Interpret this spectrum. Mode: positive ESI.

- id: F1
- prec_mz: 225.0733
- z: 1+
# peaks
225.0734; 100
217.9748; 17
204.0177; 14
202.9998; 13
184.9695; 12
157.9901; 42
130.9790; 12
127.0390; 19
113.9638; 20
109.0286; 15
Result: Ion formula probably C9H14NaO5+. This ion alone may not settle the call. Retention 46 s.

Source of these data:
Organism or sample type: Homo sapiens
MS platform: Q Exactive
Study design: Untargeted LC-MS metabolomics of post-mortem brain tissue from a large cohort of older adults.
Material: brain tissue
Dataset: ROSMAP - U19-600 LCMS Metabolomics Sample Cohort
